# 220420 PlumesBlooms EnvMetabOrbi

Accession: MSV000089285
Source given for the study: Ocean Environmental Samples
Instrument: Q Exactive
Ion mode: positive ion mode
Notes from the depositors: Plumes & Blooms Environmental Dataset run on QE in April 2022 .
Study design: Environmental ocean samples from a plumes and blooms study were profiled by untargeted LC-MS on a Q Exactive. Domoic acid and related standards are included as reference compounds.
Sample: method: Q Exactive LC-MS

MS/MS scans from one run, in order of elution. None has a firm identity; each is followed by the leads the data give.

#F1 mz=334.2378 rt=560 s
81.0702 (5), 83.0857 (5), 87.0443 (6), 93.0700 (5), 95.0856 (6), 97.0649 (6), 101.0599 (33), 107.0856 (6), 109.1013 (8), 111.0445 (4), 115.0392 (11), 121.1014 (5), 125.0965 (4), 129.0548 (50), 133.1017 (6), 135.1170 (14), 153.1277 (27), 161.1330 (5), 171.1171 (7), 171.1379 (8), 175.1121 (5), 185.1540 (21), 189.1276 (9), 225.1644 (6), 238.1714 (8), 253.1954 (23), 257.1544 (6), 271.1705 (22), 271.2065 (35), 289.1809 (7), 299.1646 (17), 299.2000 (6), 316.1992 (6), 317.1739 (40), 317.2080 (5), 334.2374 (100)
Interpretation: Likely formula C20H28O3 ([M+NH4]+, ion C20H32NO3+).
Annotated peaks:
  81.0702: C6H9+
  83.0857: C6H11+
  87.0443: C4H7O2+
  93.0700: C7H9+
  95.0856: C7H11+
  97.0649: C6H9O+
  101.0599: C5H9O2+
  107.0856: C8H11+
  109.1013: C8H13+
  111.0445: C6H7O2+
  115.0392: C5H7O3+
  121.1014: C9H13+
  125.0965: C8H13O+
  129.0548: C6H9O3+
  133.1017: C10H13+
  135.1170: C10H15+
  153.1277: C10H17O+
  161.1330: C12H17+
  171.1171: C13H15+
  171.1379: C10H19O2+
  175.1121: C12H15O+
  185.1540: C11H21O2+
  189.1276: C13H17O+
  225.1644: C17H21+
  238.1714: C18H22+•
  253.1954: C19H25+
  257.1544: C17H21O2+
  271.1705: C18H23O2+
  271.2065: C19H27O+
  289.1809: C18H25O3+
  334.2374: C20H32NO3+ (precursor)

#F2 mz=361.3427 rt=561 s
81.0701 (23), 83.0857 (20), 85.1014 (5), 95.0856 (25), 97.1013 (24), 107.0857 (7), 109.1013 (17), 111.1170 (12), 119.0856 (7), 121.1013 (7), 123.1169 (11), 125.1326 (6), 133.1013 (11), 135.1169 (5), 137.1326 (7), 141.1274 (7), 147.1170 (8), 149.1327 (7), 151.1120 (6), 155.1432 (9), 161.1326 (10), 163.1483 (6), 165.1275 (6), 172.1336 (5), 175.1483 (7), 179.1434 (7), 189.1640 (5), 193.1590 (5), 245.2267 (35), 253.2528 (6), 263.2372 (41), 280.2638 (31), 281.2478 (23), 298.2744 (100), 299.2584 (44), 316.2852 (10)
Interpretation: Ion formula probably C20H45N2O3+. Another ion of the same compound would help confirm this.
Annotated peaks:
  81.0701: C6H9+
  83.0857: C6H11+
  85.1014: C6H13+
  95.0856: C7H11+
  97.1013: C7H13+
  107.0857: C8H11+
  109.1013: C8H13+
  111.1170: C8H15+
  119.0856: C9H11+
  121.1013: C9H13+
  123.1169: C9H15+
  125.1326: C9H17+
  133.1013: C10H13+
  135.1169: C10H15+
  137.1326: C10H17+
  141.1274: C9H17O+
  147.1170: C11H15+
  149.1327: C11H17+
  151.1120: C10H15O+
  155.1432: C10H19O+
  161.1326: C12H17+
  163.1483: C12H19+
  165.1275: C11H17O+
  172.1336: C9H18NO2+
  175.1483: C13H19+
  179.1434: C12H19O+
  189.1640: C14H21+
  193.1590: C13H21O+
  253.2528: C17H33O+
  280.2638: C18H34NO+
  298.2744: C18H36NO2+
  316.2852: C18H38NO3+

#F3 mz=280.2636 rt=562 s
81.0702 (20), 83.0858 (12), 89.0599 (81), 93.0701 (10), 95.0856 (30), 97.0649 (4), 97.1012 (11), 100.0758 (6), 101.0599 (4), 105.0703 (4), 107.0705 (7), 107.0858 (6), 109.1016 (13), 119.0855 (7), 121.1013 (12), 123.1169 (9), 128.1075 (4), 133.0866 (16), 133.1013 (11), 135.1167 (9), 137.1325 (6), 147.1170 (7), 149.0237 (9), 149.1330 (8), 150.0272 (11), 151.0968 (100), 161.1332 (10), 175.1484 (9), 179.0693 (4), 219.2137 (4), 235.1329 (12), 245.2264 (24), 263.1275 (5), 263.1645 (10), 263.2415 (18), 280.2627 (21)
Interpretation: Ion formula probably C18H34NO+. Possibly formed in the source. Much of the strong signal is not assigned to this ion.
